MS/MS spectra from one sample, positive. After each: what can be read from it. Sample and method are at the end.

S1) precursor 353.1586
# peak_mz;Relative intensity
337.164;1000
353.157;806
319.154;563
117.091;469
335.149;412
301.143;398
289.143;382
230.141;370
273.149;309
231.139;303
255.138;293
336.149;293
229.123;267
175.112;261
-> Probably not a sample metabolite as such: calcium adduct ion, CaC12H29N2O7+. Confidence 0.67. RT 5.4 min.

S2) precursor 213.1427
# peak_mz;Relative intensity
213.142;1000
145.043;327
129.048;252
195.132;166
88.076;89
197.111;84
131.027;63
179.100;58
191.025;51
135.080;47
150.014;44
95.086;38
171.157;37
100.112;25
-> Precursor loses H2O to 195.132. Small ions: 100.112 C6H14N+, 95.086 C7H11+. RT 5.4 min.

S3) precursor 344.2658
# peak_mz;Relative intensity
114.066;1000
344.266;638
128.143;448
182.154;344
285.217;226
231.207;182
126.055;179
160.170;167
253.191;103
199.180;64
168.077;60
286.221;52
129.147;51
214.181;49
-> Small ions: 160.170 C9H22NO+, 128.143 C8H18N+. RT 5.4 min.

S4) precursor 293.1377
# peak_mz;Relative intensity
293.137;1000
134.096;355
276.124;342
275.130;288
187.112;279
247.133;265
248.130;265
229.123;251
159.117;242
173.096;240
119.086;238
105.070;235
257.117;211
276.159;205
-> Precursor loses 2 H2O to 257.117, CH2O2 to 247.133, CH2O2 + H2O to 229.123. Small ions: 159.117 C12H15+, 134.096 C9H12N+, 119.086 C9H11+, 105.070 C8H9+. RT 5.4 min.

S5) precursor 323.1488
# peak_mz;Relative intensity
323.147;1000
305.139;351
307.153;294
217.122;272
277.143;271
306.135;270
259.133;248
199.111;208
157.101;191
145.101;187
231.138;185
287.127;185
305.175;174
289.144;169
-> Likely formula C17H22O6 ([M+H]+, ion C17H23O6+). Confidence 0.84. RT 5.4 min.
Peaks:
145.101: C11H13+
157.101: C12H13+
199.111: C14H15O+
217.122: C14H17O2+
231.138: C15H19O2+ loss of C2H4O4
259.133: C16H19O3+ loss of CH2O2 + H2O
277.143: C16H21O4+ loss of CH2O2
287.127: C17H19O4+ loss of 2 H2O
305.139: C17H21O5+ loss of H2O
323.147: C17H23O6+ precursor

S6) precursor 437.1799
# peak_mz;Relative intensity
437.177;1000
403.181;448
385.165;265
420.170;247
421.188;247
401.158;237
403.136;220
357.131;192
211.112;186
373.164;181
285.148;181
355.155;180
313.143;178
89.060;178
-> Precursor loses 2 H2O to 401.158, CH2O2 + H2O to 373.164. Small ions: 89.060 C4H9O2+. RT 5.4 min.

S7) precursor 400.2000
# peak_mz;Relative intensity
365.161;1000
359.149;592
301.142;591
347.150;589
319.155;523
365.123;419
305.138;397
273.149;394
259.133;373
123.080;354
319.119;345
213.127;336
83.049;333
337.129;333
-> Unknown. RT 5.4 min.

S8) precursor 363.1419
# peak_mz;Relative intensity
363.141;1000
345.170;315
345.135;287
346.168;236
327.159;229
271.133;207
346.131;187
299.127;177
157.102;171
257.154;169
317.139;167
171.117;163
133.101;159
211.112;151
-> Likely formula C19H22O7 ([M+H]+, ion C19H23O7+). A better scan would help confirm this. Confidence 0.79. RT 5.5 min.
Peaks:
133.101: C10H13+
157.102: C12H13+
171.117: C13H15+
211.112: C15H15O+
257.154: C17H21O2+
271.133: C17H19O3+ loss of C2H4O4
299.127: C18H19O4+ loss of CH2O2 + H2O
317.139: C18H21O5+ loss of CH2O2
345.135: C19H21O6+ loss of H2O
363.141: C19H23O7+ precursor

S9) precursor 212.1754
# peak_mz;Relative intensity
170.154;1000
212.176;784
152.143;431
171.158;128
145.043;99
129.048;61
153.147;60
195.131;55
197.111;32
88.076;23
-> Likely formula C11H21N3O ([M+H]+, ion C11H22N3O+). A better scan would help confirm this. Confidence 0.76. RT 5.5 min.
Peaks:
152.143: C10H18N+ loss of CH4N2O
170.154: C10H20NO+ loss of CH2N2
212.176: C11H22N3O+ precursor

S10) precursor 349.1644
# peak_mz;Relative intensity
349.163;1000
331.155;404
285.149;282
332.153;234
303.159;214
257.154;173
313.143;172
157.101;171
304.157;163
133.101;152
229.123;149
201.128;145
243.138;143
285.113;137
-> Likely formula C19H24O6 ([M+H]+, ion C19H25O6+). Confidence 0.71. RT 5.5 min.
Peaks:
133.101: C10H13+
157.101: C12H13+
201.128: C14H17O+
229.123: C15H17O2+
243.138: C16H19O2+
257.154: C17H21O2+ loss of C2H4O4
285.113: C17H17O4+ loss of C2H8O2
285.149: C18H21O3+ loss of CH2O2 + H2O
303.159: C18H23O4+ loss of CH2O2
313.143: C19H21O4+ loss of 2 H2O
331.155: C19H23O5+ loss of H2O
349.163: C19H25O6+ precursor

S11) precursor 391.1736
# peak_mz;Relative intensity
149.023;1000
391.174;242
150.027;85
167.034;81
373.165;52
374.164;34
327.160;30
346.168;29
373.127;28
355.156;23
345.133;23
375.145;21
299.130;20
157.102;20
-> The ion is C21H27O7+. A better scan would help confirm this. Confidence 0.94. RT 5.5 min.
Peaks:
149.023: C8H5O3+
167.034: C8H7O4+
373.165: C21H25O6+ loss of H2O
391.174: C21H27O7+ precursor
Chance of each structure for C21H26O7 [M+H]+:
Salvinorin B, COC(=O)C1CC(O)C(=O)C2C1(C)CCC1C(=O)OC(c3ccoc3)CC12C: 0.20
C=C1CC23CC1(O)CCC2C12C=COC(O1)C(C)(C(=O)OC)C2C3C(=O)OC: 0.08
CCOC(=O)C1CC(O)CC2C1C1CC3(OC(c4ccoc4)CC23C)C(=O)O1: 0.05
other: 0.67

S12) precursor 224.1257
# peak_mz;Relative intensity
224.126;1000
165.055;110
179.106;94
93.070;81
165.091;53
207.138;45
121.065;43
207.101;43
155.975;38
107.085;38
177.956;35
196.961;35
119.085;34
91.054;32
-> Likely formula C10H19NO3 ([M+Na]+, ion C10H19NNaO3+). Class: Fatty Acyls. Another ion of the same compound would help confirm this. Confidence 0.92. RT 5.5 min.
Peaks:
91.054: C7H7+
93.070: C7H9+
107.085: C8H11+
119.085: C9H11+
121.065: C8H9O+
165.091: C10H13O2+ loss of H6NNaO
224.126: C10H19NNaO3+ precursor

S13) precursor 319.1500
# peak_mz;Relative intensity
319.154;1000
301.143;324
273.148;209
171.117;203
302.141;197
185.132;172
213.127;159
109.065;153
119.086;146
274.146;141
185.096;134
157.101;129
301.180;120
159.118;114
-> Small ions: 159.118 C12H15+, 157.101 C12H13+, 119.086 C9H11+. RT 5.5 min.

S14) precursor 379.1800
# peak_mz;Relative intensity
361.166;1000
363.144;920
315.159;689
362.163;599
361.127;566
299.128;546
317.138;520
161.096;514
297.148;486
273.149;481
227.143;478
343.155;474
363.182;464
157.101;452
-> Probably not a sample metabolite as such: calcium adduct ion, CaC16H34NO4Cl+. Confidence 0.66. RT 5.5 min.

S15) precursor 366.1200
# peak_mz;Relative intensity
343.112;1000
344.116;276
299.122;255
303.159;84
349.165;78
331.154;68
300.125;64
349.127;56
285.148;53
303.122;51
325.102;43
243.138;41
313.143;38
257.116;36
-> Reads as metal adduct ion. Confidence 0.52. RT 5.5 min.

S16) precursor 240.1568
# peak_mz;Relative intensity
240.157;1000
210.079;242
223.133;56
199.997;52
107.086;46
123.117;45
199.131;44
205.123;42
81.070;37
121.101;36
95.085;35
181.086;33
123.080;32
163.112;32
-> Unknown. RT 5.6 min.

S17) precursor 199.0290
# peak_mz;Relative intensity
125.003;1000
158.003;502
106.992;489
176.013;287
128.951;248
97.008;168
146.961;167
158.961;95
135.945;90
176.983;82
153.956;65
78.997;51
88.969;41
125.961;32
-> Reads as inorganic or metal-containing ion. A better scan would help confirm this. Confidence 0.77. RT 5.6 min.

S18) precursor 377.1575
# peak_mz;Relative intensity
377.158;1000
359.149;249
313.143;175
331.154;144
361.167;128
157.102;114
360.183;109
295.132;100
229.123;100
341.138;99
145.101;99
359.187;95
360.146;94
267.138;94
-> Reads as metal adduct ion. Confidence 0.53. RT 5.6 min.

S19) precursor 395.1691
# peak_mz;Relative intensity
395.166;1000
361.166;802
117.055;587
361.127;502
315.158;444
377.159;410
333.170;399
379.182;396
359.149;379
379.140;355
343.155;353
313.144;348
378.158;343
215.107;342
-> Precursor loses H2O to 377.159, 2 H2O to 359.149, C6H12O6 to 215.107. Ranked ion formulas (unconfirmed): C20H27O8+ (90% of fragment height). The first would be C20H26O8 as [M+H]+. Assuming C20H27O8+: fragments: 379.140 C19H23O8+, 377.159 C20H25O7+, 361.127 C19H21O7+, 359.149 C20H23O6+, 333.170 C19H25O5+, 315.158 C19H23O4+, 313.144 C19H21O4+, 215.107 C14H15O2+, 117.055 C5H9O3+. RT 5.6 min.

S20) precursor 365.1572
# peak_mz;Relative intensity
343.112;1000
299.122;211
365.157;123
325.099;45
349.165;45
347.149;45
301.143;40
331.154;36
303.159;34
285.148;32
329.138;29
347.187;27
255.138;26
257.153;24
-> Likely formula C19H24O7 ([M+H]+, ion C19H25O7+). Some main peaks are unassigned, so the spectrum may be mixed. RT 5.6 min.

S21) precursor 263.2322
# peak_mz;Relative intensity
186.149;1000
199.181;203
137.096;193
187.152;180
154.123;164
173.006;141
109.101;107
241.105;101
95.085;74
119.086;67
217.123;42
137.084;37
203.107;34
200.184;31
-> Ranked ion formulas (unconfirmed): C13H31N2O3+ (53% of fragment height). RT 5.6 min.

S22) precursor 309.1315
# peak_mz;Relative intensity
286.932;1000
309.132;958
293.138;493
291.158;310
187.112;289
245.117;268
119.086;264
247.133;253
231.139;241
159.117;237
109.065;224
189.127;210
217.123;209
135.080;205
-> Ion formula probably C16H21O6+. A better scan would help confirm this. Confidence 0.78. RT 5.6 min.
Peaks:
109.065: C7H9O+
119.086: C9H11+
135.080: C9H11O+
159.117: C12H15+
187.112: C13H15O+
189.127: C13H17O+
217.123: C14H17O2+ loss of C2H4O4
231.139: C15H19O2+ loss of CH2O4
245.117: C15H17O3+ loss of CH2O2 + H2O
247.133: C15H19O3+ loss of CH2O3
309.132: C16H21O6+ precursor

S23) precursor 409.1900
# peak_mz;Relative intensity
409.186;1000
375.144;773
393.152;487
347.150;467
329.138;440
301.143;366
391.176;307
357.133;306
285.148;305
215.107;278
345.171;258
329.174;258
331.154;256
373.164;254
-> Not annotated. RT 5.6 min.

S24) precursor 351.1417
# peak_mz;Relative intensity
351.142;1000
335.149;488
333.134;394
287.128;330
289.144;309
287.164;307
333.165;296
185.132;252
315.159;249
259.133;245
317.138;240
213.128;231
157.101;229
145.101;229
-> Ion formula probably C16H24NaO7+. Confidence 0.64. RT 5.6 min.
Peaks:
145.101: C11H13+
157.101: C12H13+
185.132: C14H17+
213.128: C15H17O+
259.133: C16H19O3+ loss of H5NaO4
351.142: C16H24NaO7+ precursor

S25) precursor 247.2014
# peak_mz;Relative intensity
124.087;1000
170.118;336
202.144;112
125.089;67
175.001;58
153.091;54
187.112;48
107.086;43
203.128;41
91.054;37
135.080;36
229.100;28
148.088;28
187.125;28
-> Ion formula probably C12H27N2O3+. RT 5.6 min.

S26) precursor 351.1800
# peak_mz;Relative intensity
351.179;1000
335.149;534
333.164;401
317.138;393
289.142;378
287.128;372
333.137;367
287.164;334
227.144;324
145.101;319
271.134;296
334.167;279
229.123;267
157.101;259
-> Likely formula C19H26O6 ([M+H]+, ion C19H27O6+). Confidence 0.87. RT 5.7 min.
Peaks:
145.101: C11H13+
157.101: C12H13+
227.144: C16H19O+
229.123: C15H17O2+
271.134: C17H19O3+ loss of C2H8O3
287.128: C17H19O4+ loss of C2H8O2
287.164: C18H23O3+ loss of CH2O2 + H2O
289.142: C17H21O4+ loss of C2H6O2
317.138: C18H21O5+ loss of CH6O
335.149: C18H23O6+ loss of CH4
351.179: C19H27O6+ precursor

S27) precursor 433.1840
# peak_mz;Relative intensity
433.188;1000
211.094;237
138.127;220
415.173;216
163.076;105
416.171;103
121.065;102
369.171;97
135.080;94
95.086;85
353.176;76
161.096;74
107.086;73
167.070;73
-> Precursor loses H2O to 415.173. Small ions: 138.127 C9H16N+, 107.086 C8H11+, 95.086 C7H11+. RT 5.7 min.

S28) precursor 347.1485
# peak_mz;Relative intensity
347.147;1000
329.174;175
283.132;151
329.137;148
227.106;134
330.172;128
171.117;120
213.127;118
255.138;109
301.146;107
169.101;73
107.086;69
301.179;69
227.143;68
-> Likely formula C19H22O6 ([M+H]+, ion C19H23O6+). Confidence 0.82. RT 5.7 min.
Peaks:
107.086: C8H11+
169.101: C13H13+
171.117: C13H15+
213.127: C15H17O+
227.106: C15H15O2+
227.143: C16H19O+
255.138: C17H19O2+ loss of C2H4O4
283.132: C18H19O3+ loss of CH2O2 + H2O
329.137: C19H21O5+ loss of H2O
347.147: C19H23O6+ precursor

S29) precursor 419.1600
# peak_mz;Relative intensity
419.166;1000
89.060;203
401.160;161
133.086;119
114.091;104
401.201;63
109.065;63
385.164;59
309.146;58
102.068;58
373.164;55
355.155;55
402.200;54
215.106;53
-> Small ions: 89.060 C4H9O2+. RT 5.7 min.

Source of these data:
Source given for the study: environmental samples
Mass spectrometer: Q Exactive
Preparation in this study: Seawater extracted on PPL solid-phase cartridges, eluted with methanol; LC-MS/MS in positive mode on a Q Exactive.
Sample: extract: PPL solid-phase extraction; material: seawater dissolved organic matter; method: positive mode
Data set: Marine DOM Hawaii K-Bay Survey
